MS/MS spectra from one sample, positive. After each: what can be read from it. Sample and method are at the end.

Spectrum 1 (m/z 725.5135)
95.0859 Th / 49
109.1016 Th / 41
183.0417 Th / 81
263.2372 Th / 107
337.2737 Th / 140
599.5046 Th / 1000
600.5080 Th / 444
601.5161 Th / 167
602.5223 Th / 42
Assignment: C41H74O8P+; most likely C41H73O8P as [M+H]+. No structure assigned. (p = 0.98). RT 10.0 min.
Ranked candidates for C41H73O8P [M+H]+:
  CCCCCC=CCC=CCCCCCCCC(=O)OCC(COP(=O)(O)OCC)OC(=O)CCCCCCCC=CCC=CCCCCC 0.30
  CCC=CCC=CCC=CCCCCCCCCCC(=O)OC(COC(=O)CCCCCCCC=CCCCCCC)COP(=O)(O)OCC 0.09
  none of these 0.61
Peaks:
  599.5046 = C39H67O4+
  337.2737 = C21H37O3+
  263.2372 = C18H31O+
  183.0417 = C5H12O5P+
  109.1016 = C8H13+
  95.0859 = C7H11+

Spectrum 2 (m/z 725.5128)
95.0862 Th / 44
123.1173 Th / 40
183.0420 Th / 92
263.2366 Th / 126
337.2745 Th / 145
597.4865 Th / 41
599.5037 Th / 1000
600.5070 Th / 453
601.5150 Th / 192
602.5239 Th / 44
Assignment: C41H74O8P+; most likely C41H73O8P as [M+H]+. No structure assigned. (p = 0.98). RT 10.0 min.
Ranked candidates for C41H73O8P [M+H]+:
  CCCCCC=CCC=CCCCCCCCC(=O)OCC(COP(=O)(O)OCC)OC(=O)CCCCCCCC=CCC=CCCCCC 0.30
  CCC=CCC=CCC=CCCCCCCCCCC(=O)OC(COC(=O)CCCCCCCC=CCCCCCC)COP(=O)(O)OCC 0.09
  none of these 0.61
Peaks:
  599.5037 = C39H67O4+
  337.2745 = C21H37O3+
  263.2366 = C18H31O+
  183.0420 = C5H12O5P+
  123.1173 = C9H15+
  95.0862 = C7H11+

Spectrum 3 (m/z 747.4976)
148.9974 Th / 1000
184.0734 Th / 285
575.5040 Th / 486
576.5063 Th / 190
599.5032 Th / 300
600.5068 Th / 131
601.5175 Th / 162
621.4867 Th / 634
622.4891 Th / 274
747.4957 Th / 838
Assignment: [M+Na]+ of C41H73O8P; a weak lead is CCCCCC=CCC=CCCCCCCCC(=O)OCC(COP(=O)(O)OCC)OC(=O)CCCCCCCC=CCC=CCCCCC or something close to it. (p = 0.52). RT 10.0 min.
Ranked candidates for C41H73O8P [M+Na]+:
  CCCCCC=CCC=CCCCCCCCC(=O)OCC(COP(=O)(O)OCC)OC(=O)CCCCCCCC=CCC=CCCCCC 0.43
  none of these 0.57
Peaks:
  747.4957 = C41H73NaO8P+ precursor
  184.0734 = C9H12O4+•
  148.9974 = C2H7NaO4P+

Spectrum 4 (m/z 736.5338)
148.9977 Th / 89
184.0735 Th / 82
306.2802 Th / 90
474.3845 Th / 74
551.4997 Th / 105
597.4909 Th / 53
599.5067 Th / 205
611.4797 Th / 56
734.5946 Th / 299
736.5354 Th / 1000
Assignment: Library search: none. No formula scored well. RT 10.0 min.

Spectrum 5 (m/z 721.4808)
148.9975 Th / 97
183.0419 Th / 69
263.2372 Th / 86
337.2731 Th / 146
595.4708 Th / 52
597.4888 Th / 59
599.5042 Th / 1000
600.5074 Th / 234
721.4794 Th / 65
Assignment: C39H71NaO8P+; most likely C39H71O8P as [M+Na]+. No structure assigned. (p = 0.87). RT 10.0 min.
Ranked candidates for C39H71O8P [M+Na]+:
  CCC=CCC=CCC=CCCCCCCCC(=O)OC(COC(=O)CCCCCCCCCCCCCCC)COP(=O)(O)OCC 0.30
  CCCCCC=CCCCCCCCC(=O)OCC(COP(=O)(O)OCC)OC(=O)CCCCCCCC=CCC=CCCCCCC 0.05
  CCC=CCC=CCC=CCCCCCCCCCC(=O)OC(COC(=O)CCCCCCCCCCCCC)COP(=O)(O)OCC 0.04
  none of these 0.61
Peaks:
  721.4794 = C39H71NaO8P+ precursor
  599.5042 = C37H68NaO4+
  597.4888 = C37H66NaO4+
  263.2372 = C18H31O+
  148.9975 = C2H7NaO4P+

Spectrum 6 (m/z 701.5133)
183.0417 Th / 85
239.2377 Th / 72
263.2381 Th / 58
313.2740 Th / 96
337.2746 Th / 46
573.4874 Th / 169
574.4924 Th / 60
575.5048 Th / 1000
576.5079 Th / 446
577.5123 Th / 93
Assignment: [M+H]+ of C39H73O8P; a weak lead is 1-palmitoyl-2-linoleoyl-glycero-3-phosphoethanol, CCCCCC=CCC=CCCCCCCCC(=O)OC(COC(=O)CCCCCCCCCCCCCCC)COP(=O)(O)OCC or something close to it. (p = 0.56). RT 10.3 min.
Ranked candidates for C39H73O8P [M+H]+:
  1-palmitoyl-2-linoleoyl-glycero-3-phosphoethanol, CCCCCC=CCC=CCCCCCCCC(=O)OC(COC(=O)CCCCCCCCCCCCCCC)COP(=O)(O)OCC 0.56
  CCCCCC=CCC=CCCCCCCCC(=O)OCC(COP(=O)(O)OCC)OC(=O)CCCCCCCCCCCCCCC 0.13
  CCCCCC=CCC=CCCCCCCCC(=O)OC(COC(=O)C(C)CCCCCCCCCCCCC)COP(=O)(O)OCC 0.03
  none of these 0.28
Peaks:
  575.5048 = C37H67O4+
  573.4874 = C37H65O4+
  337.2746 = C21H37O3+
  313.2740 = C19H37O3+
  263.2381 = C18H31O+
  239.2377 = C16H31O+
  183.0417 = C5H12O5P+

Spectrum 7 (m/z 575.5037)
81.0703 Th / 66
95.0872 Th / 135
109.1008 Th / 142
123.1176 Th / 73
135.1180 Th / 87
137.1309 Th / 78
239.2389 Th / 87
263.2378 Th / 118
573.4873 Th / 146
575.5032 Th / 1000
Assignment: Best ion formula, uncertain: C37H67O4+. (p = 0.56). RT 10.3 min.
Peaks:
  575.5032 = C37H67O4+ precursor
  263.2378 = C18H31O+
  239.2389 = C16H31O+
  135.1180 = C10H15+
  123.1176 = C9H15+
  109.1008 = C8H13+
  81.0703 = C6H9+

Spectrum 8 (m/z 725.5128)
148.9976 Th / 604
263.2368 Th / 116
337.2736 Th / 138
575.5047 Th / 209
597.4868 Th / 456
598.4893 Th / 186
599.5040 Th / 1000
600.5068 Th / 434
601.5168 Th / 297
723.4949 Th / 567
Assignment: C41H74O8P+; most likely C41H73O8P as [M+H]+. No structure assigned. (p = 0.88). RT 10.3 min.
Ranked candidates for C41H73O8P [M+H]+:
  CCCCCC=CCC=CCCCCCCCC(=O)OCC(COP(=O)(O)OCC)OC(=O)CCCCCCCC=CCC=CCCCCC 0.30
  CCC=CCC=CCC=CCCCCCCCCCC(=O)OC(COC(=O)CCCCCCCC=CCCCCCC)COP(=O)(O)OCC 0.07
  CCCCC=CCC=CCCCCCCCC(=O)OCC(COP(=O)(O)OCC)OC(=O)CCCCCCCC=CCC=CCCCCCC 0.03
  none of these 0.60
Peaks:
  601.5168 = C39H69O4+
  599.5040 = C39H67O4+
  575.5047 = C37H67O4+
  337.2736 = C21H37O3+
  263.2368 = C18H31O+

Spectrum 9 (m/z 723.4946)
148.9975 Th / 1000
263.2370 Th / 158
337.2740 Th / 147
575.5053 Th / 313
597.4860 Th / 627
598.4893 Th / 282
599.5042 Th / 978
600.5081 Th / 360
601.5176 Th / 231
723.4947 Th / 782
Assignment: C41H72O8P+; most likely C41H71O8P as [M+H]+. No structure assigned. This scan alone may not settle the call. (p = 0.78). RT 10.4 min.
Ranked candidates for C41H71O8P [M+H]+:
  CCC=CCC=CCC=CCCCCCCCC(=O)OC(COC(=O)CCCCCCCC=CCC=CCCCCC)COP(=O)(O)OCC 0.30
  none of these 0.70
Peaks:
  723.4947 = C41H72O8P+ precursor
  601.5176 = C39H69O4+
  599.5042 = C39H67O4+
  575.5053 = C37H67O4+
  337.2740 = C21H37O3+
  263.2370 = C18H31O+

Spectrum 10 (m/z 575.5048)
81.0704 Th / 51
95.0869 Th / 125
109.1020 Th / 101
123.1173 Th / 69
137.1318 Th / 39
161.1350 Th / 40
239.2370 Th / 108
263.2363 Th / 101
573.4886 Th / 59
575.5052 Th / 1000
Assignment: Composition C37H67O4+; not identified further. (p = 0.99). RT 10.4 min.
Peaks:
  575.5052 = C37H67O4+ precursor
  263.2363 = C18H31O+
  239.2370 = C16H31O+
  137.1318 = C10H17+
  123.1173 = C9H15+
  109.1020 = C8H13+
  81.0704 = C6H9+

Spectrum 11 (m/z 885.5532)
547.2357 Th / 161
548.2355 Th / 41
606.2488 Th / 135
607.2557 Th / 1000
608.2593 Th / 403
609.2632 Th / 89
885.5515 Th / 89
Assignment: C55H73N4O6+; most likely C55H72N4O6 as [M+H]+. No structure assigned. (p = 0.89). RT 10.4 min.
Ranked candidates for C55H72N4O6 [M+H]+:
  C=CC1=C(C)C2=NC1=CC1=NC(=C(CC)C1=CO)C=c1[nH]c3c(c1C)C(=O)C(C(=O)OC)C=3C1=NC(=C2)C(C)C1CCC(=O)OCC=C(C)CCCC(C)CCCC(C)CCCC(C)C 0.30
  C=CC1=C(C)C2=NC1=CC1=NC(=CC3=NC4=C(C5=NC(=C2)C(C)C5CCC(=O)OCC=C(C)CCCC(C)CCCC(C)CCCC(C)C)C(O)(C(=O)OC)C(=O)C4=C3C)C(CC)=C1C 0.07
  C=CC1=C2C=C3N=C(C=c4[nH]c5c(c4C)C(=O)C(C(=O)OC)C=5C4=NC(=CC(=N2)C1=CO)C(C)C4CCC(=O)OCC=C(C)CCCC(C)CCCC(C)CCCC(C)C)C(CC)=C3C 0.04
  none of these 0.59
Peaks:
  885.5515 = C55H73N4O6+ precursor
  607.2557 = C35H35N4O6+
  606.2488 = C35H34N4O6+•
  547.2357 = C33H31N4O4+

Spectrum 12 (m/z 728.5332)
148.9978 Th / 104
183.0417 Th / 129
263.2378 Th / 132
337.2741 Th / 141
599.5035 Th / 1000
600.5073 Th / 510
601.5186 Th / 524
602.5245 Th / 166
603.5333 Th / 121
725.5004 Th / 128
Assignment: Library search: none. No formula scored well. RT 10.5 min.

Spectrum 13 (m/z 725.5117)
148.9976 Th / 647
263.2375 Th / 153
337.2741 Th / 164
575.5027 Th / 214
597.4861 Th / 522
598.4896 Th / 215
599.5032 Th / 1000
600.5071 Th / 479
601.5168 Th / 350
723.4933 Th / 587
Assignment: C41H74O8P+; most likely C41H73O8P as [M+H]+. No structure assigned. (p = 0.88). RT 10.8 min.
Ranked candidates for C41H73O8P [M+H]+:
  CCCCCC=CCC=CCCCCCCCC(=O)OCC(COP(=O)(O)OCC)OC(=O)CCCCCCCC=CCC=CCCCCC 0.30
  CCC=CCC=CCC=CCCCCCCCCCC(=O)OC(COC(=O)CCCCCCCC=CCCCCCC)COP(=O)(O)OCC 0.07
  CCCCC=CCC=CCCCCCCCC(=O)OCC(COP(=O)(O)OCC)OC(=O)CCCCCCCC=CCC=CCCCCCC 0.03
  none of these 0.60
Peaks:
  601.5168 = C39H69O4+
  599.5032 = C39H67O4+
  575.5027 = C37H67O4+
  337.2741 = C21H37O3+
  263.2375 = C18H31O+

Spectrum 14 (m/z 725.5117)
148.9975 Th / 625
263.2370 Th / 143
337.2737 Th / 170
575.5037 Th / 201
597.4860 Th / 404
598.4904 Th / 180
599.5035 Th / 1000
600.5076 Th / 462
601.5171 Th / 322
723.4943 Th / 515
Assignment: C41H74O8P+; most likely C41H73O8P as [M+H]+. No structure assigned. Likely class: Glycerophospholipids. (p = 0.88). RT 10.8 min.
Ranked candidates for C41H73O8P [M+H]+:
  CCCCCC=CCC=CCCCCCCCC(=O)OCC(COP(=O)(O)OCC)OC(=O)CCCCCCCC=CCC=CCCCCC 0.30
  CCC=CCC=CCC=CCCCCCCCCCC(=O)OC(COC(=O)CCCCCCCC=CCCCCCC)COP(=O)(O)OCC 0.07
  CCCCC=CCC=CCCCCCCCC(=O)OCC(COP(=O)(O)OCC)OC(=O)CCCCCCCC=CCC=CCCCCCC 0.03
  none of these 0.60
Peaks:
  601.5171 = C39H69O4+
  599.5035 = C39H67O4+
  575.5037 = C37H67O4+
  337.2737 = C21H37O3+
  263.2370 = C18H31O+

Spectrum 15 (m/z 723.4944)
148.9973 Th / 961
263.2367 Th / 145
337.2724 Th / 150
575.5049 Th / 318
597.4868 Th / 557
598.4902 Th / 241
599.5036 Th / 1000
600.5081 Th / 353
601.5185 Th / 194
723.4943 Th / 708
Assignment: C41H72O8P+; most likely C41H71O8P as [M+H]+. No structure assigned. This scan alone may not settle the call. (p = 0.89). RT 10.9 min.
Ranked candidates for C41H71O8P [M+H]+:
  CCC=CCC=CCC=CCCCCCCCC(=O)OC(COC(=O)CCCCCCCC=CCC=CCCCCC)COP(=O)(O)OCC 0.38
  none of these 0.62
Peaks:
  723.4943 = C41H72O8P+ precursor
  601.5185 = C39H69O4+
  599.5036 = C39H67O4+
  575.5049 = C37H67O4+
  337.2724 = C21H37O3+
  263.2367 = C18H31O+

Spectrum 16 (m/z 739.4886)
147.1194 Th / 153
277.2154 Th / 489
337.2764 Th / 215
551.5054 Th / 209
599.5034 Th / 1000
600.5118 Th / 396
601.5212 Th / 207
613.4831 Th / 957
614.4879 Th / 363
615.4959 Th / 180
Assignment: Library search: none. No formula scored well. RT 11.0 min.

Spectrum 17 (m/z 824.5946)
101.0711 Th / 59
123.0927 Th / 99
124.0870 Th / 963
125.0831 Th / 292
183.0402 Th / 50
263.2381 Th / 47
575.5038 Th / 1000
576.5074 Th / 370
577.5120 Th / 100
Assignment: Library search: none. No formula scored well. Low-mass fragments fit 123.0927 C7H11N2+, 101.0711 C4H9N2O+. RT 11.0 min.

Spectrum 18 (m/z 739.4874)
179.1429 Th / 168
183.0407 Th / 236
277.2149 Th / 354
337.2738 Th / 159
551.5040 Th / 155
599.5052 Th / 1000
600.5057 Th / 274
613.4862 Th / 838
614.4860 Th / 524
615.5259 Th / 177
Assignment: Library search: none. No formula scored well. RT 11.0 min.

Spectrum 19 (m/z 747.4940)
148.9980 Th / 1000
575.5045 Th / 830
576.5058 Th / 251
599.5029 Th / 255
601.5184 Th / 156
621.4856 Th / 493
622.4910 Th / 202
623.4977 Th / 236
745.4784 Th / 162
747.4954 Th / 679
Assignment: [M+Na]+ of C41H73O8P; a weak lead is CCCCCC=CCC=CCCCCCCCC(=O)OCC(COP(=O)(O)OCC)OC(=O)CCCCCCCC=CCC=CCCCCC or something close to it. (p = 0.53). RT 11.1 min.
Ranked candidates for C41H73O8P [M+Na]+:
  CCCCCC=CCC=CCCCCCCCC(=O)OCC(COP(=O)(O)OCC)OC(=O)CCCCCCCC=CCC=CCCCCC 0.26
  none of these 0.74
Peaks:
  747.4954 = C41H73NaO8P+ precursor
  148.9980 = C2H7NaO4P+

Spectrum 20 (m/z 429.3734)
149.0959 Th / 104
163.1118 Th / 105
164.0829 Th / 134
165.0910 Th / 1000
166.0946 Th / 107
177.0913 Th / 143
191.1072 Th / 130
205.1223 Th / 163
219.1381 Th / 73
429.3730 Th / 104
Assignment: C29H49O2+; most likely C29H48O2 as [M+H]+. No structure assigned. (p = 0.74). RT 11.2 min.
Ranked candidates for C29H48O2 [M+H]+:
  C=C(C)CCCC(C)CCCC(C)CCCC1(C)CCc2c(C)c(O)c(C)c(C)c2O1 0.30
  C=C(C)C(CCC(C)CCCC(C)C)CCC1(C)CCc2c(C)c(O)c(C)c(C)c2O1 0.03
  none of these 0.67
Peaks:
  429.3730 = C29H49O2+ precursor
  219.1381 = C14H19O2+
  205.1223 = C13H17O2+
  191.1072 = C12H15O2+
  177.0913 = C11H13O2+
  165.0910 = C10H13O2+
  164.0829 = C10H12O2+•
  163.1118 = C11H15O+
  149.0959 = C10H13O+

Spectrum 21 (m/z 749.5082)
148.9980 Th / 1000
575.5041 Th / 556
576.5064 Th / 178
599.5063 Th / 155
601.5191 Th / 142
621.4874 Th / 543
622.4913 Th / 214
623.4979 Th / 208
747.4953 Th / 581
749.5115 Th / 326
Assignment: C41H75NaO8P+; most likely C41H75O8P as [M+Na]+. No structure assigned. This scan alone may not settle the call. (p = 0.79). RT 11.2 min.
Ranked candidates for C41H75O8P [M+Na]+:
  CCC=CCC=CCC=CCCCCCCCC(=O)OC(COC(=O)CCCCCCCCCCCCCCCCC)COP(=O)(O)OCC 0.29
  CCCCCC=CCC=CCC=CCCCCCCC(=O)OC(COC(=O)CCCCCCCCCCCCCCC)COP(=O)(O)OCC 0.07
  none of these 0.64
Peaks:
  749.5115 = C41H75NaO8P+ precursor
  148.9980 = C2H7NaO4P+

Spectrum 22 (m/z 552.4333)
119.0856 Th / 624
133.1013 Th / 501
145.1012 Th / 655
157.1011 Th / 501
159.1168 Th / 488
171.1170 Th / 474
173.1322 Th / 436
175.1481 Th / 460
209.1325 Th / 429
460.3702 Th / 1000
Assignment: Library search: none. No formula scored well. Low-mass fragments fit 171.1170 C13H15+, 159.1168 C12H15+, 157.1011 C12H13+, 145.1012 C11H13+, 133.1013 C10H13+, 119.0856 C9H11+. RT 11.2 min.

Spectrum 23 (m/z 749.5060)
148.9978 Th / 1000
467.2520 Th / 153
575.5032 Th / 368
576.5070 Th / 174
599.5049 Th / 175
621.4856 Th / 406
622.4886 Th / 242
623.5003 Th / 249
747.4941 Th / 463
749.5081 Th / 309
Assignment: C41H75NaO8P+; most likely C41H75O8P as [M+Na]+. No structure assigned. (p = 0.95). RT 11.2 min.
Ranked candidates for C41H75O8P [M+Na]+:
  CCCCCC=CCC=CCCCCCCCC(=O)OC(COC(=O)CCCCCCCC=CCCCCCCCC)COP(=O)(O)OCC 0.30
  CCC=CCC=CCC=CCCCCCCCCCC(=O)OC(COC(=O)CCCCCCCCCCCCCCC)COP(=O)(O)OCC 0.08
  CCCC=CCC=CCCCCCCCC(=O)OC(COC(=O)CCCCCCCCCC=CCCCCCCCC)COP(=O)(O)OCC 0.04
  none of these 0.58
Peaks:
  749.5081 = C41H75NaO8P+ precursor
  467.2520 = C23H41NaO6P+
  148.9978 = C2H7NaO4P+

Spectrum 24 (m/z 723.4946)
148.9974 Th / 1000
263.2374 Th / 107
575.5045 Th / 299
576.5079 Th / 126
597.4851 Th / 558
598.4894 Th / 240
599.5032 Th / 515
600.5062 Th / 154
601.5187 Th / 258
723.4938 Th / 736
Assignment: C39H73NaO8P+; most likely C39H73O8P as [M+Na]+. No structure assigned. Another ion of the same compound would help confirm this. (p = 0.74). RT 11.4 min.
Peaks:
  723.4938 = C39H73NaO8P+ precursor
  601.5187 = C37H70NaO4+
  599.5032 = C37H68NaO4+
  263.2374 = C18H31O+
  148.9974 = C2H7NaO4P+

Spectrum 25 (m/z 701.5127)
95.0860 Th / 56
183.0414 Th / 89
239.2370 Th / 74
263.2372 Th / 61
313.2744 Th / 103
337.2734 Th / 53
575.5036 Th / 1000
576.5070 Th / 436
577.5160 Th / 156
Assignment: [M+H]+ of C39H73O8P; a weak lead is 1-palmitoyl-2-linoleoyl-glycero-3-phosphoethanol, CCCCCC=CCC=CCCCCCCCC(=O)OC(COC(=O)CCCCCCCCCCCCCCC)COP(=O)(O)OCC or something close to it. (p = 0.56). RT 11.5 min.
Ranked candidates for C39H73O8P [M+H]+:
  1-palmitoyl-2-linoleoyl-glycero-3-phosphoethanol, CCCCCC=CCC=CCCCCCCCC(=O)OC(COC(=O)CCCCCCCCCCCCCCC)COP(=O)(O)OCC 0.56
  CCCCCC=CCC=CCCCCCCCC(=O)OCC(COP(=O)(O)OCC)OC(=O)CCCCCCCCCCCCCCC 0.13
  CCCCCC=CCC=CCCCCCCCC(=O)OC(COC(=O)C(C)CCCCCCCCCCCCC)COP(=O)(O)OCC 0.03
  none of these 0.28
Peaks:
  575.5036 = C37H67O4+
  337.2734 = C21H37O3+
  313.2744 = C19H37O3+
  263.2372 = C18H31O+
  239.2370 = C16H31O+
  183.0414 = C5H12O5P+
  95.0860 = C7H11+

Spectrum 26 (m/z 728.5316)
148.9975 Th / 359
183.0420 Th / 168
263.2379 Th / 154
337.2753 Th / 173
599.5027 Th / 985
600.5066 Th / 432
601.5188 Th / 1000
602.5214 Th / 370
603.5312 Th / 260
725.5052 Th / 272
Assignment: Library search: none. No formula scored well. RT 11.5 min.

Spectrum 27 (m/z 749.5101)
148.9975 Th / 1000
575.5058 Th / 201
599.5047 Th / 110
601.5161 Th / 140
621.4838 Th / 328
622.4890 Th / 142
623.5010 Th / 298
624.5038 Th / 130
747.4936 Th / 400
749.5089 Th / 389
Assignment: C41H75NaO8P+; most likely C41H75O8P as [M+Na]+. No structure assigned. (p = 0.96). RT 11.5 min.
Ranked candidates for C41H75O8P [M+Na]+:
  CCCCCC=CCC=CCCCCCCCC(=O)OC(COC(=O)CCCCCCCC=CCCCCCCCC)COP(=O)(O)OCC 0.30
  CCC=CCC=CCC=CCCCCCCCCCC(=O)OC(COC(=O)CCCCCCCCCCCCCCC)COP(=O)(O)OCC 0.08
  CCCC=CCC=CCCCCCCCC(=O)OC(COC(=O)CCCCCCCCCC=CCCCCCCCC)COP(=O)(O)OCC 0.04
  none of these 0.58
Peaks:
  749.5089 = C41H75NaO8P+ precursor
  148.9975 = C2H7NaO4P+

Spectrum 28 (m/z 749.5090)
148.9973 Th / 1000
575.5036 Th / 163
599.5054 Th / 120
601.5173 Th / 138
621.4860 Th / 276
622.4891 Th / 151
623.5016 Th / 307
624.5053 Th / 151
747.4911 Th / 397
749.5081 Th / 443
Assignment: C41H75NaO8P+; most likely C41H75O8P as [M+Na]+. No structure assigned. (p = 0.96). RT 11.6 min.
Ranked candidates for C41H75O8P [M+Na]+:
  CCCCCC=CCC=CCCCCCCCC(=O)OC(COC(=O)CCCCCCCC=CCCCCCCCC)COP(=O)(O)OCC 0.30
  CCC=CCC=CCC=CCCCCCCCCCC(=O)OC(COC(=O)CCCCCCCCCCCCCCC)COP(=O)(O)OCC 0.08
  CCCC=CCC=CCCCCCCCC(=O)OC(COC(=O)CCCCCCCCCC=CCCCCCCCC)COP(=O)(O)OCC 0.04
  none of these 0.58
Peaks:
  749.5081 = C41H75NaO8P+ precursor
  148.9973 = C2H7NaO4P+

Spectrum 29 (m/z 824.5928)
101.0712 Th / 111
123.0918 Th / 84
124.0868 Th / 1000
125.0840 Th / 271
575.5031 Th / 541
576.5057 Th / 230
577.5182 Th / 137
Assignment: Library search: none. No formula scored well. Low-mass fragments fit 123.0918 C7H11N2+, 101.0712 C4H9N2O+. RT 11.7 min.

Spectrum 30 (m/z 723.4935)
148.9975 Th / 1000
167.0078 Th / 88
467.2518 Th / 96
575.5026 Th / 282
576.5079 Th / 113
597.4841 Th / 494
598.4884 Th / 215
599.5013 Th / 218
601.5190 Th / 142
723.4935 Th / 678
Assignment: [M+Na]+ of C39H73O8P; a weak lead is CCCCCC=CCC=CCCCCCCCC(=O)OCC(COP(=O)(O)OCC)OC(=O)CCCCCCCCCCCCCCC or something close to it. Likely class: Glycerophospholipids. (p = 0.53). RT 11.9 min.
Ranked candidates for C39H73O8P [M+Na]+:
  1-palmitoyl-2-linoleoyl-glycero-3-phosphoethanol, CCCCCC=CCC=CCCCCCCCC(=O)OC(COC(=O)CCCCCCCCCCCCCCC)COP(=O)(O)OCC 0.30
  CCCCCC=CCC=CCCCCCCCC(=O)OCC(COP(=O)(O)OCC)OC(=O)CCCCCCCCCCCCCCC 0.20
  CCCCCC=CCC=CCCCCCCCC(=O)OC(COC(=O)C(C)CCCCCCCCCCCCC)COP(=O)(O)OCC 0.04
  none of these 0.46
Peaks:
  723.4935 = C39H73NaO8P+ precursor
  601.5190 = C37H70NaO4+
  599.5013 = C37H68NaO4+
  467.2518 = C23H41NaO6P+
  167.0078 = C2H9NaO5P+
  148.9975 = C2H7NaO4P+

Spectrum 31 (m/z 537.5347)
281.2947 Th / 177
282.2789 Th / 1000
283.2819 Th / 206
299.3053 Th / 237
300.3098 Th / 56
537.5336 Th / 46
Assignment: [M+H]+ of C34H68N2O2; a weak lead is N-[2-(hexadecanoylamino)ethyl]hexadecanamide, CCCCCCCCCCCCCCCC(=O)NCCNC(=O)CCCCCCCCCCCCCCC or something close to it. (p = 0.68). RT 12.0 min.
Ranked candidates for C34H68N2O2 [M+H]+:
  N-[2-(hexadecanoylamino)ethyl]hexadecanamide, CCCCCCCCCCCCCCCC(=O)NCCNC(=O)CCCCCCCCCCCCCCC 0.68
  none of these 0.32
Peaks:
  537.5336 = C34H69N2O2+ precursor
  299.3053 = C18H39N2O+
  282.2789 = C18H36NO+
  281.2947 = C18H37N2+

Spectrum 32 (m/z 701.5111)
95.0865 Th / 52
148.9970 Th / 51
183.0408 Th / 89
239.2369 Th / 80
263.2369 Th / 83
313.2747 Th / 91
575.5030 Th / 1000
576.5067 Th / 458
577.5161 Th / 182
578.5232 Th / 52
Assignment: [M+H]+ of C39H73O8P; a weak lead is 1-palmitoyl-2-linoleoyl-glycero-3-phosphoethanol, CCCCCC=CCC=CCCCCCCCC(=O)OC(COC(=O)CCCCCCCCCCCCCCC)COP(=O)(O)OCC or something close to it. (p = 0.56). RT 12.0 min.
Ranked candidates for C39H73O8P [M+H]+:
  1-palmitoyl-2-linoleoyl-glycero-3-phosphoethanol, CCCCCC=CCC=CCCCCCCCC(=O)OC(COC(=O)CCCCCCCCCCCCCCC)COP(=O)(O)OCC 0.56
  CCCCCC=CCC=CCCCCCCCC(=O)OCC(COP(=O)(O)OCC)OC(=O)CCCCCCCCCCCCCCC 0.13
  CCCCCC=CCC=CCCCCCCCC(=O)OC(COC(=O)C(C)CCCCCCCCCCCCC)COP(=O)(O)OCC 0.03
  none of these 0.28
Peaks:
  577.5161 = C37H69O4+
  575.5030 = C37H67O4+
  313.2747 = C19H37O3+
  263.2369 = C18H31O+
  239.2369 = C16H31O+
  183.0408 = C5H12O5P+
  95.0865 = C7H11+

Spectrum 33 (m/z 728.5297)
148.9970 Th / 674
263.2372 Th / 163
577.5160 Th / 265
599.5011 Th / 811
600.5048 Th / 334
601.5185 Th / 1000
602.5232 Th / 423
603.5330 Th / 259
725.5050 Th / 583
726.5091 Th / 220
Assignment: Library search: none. No formula scored well. RT 12.0 min.

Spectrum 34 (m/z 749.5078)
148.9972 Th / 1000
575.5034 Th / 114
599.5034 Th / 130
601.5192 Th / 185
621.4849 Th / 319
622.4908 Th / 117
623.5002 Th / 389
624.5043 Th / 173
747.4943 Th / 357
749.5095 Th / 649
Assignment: C41H75NaO8P+; most likely C41H75O8P as [M+Na]+. No structure assigned. (p = 0.96). RT 12.1 min.
Ranked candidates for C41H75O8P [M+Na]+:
  CCCCCC=CCC=CCCCCCCCC(=O)OC(COC(=O)CCCCCCCC=CCCCCCCCC)COP(=O)(O)OCC 0.30
  CCC=CCC=CCC=CCCCCCCCCCC(=O)OC(COC(=O)CCCCCCCCCCCCCCC)COP(=O)(O)OCC 0.08
  CCCC=CCC=CCCCCCCCC(=O)OC(COC(=O)CCCCCCCCCC=CCCCCCCCC)COP(=O)(O)OCC 0.04
  none of these 0.58
Peaks:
  749.5095 = C41H75NaO8P+ precursor
  148.9972 = C2H7NaO4P+

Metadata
Source given for the study: food metagenome
Instrument: maXis
Preparation in this study: Standard ethanol extraction; C18 reversed-phase UHPLC; Bruker maXis Impact Q-TOF, positive polarity LC-MS/MS.
Run details: material: small red bell pepper with peel; method: C18 RP-UHPLC, positive mode LC-MS/MS, Bruker maXis Impact; extract: ethanol
Data set: GFOP - Food - Plate2 fruit vegetable
Accession: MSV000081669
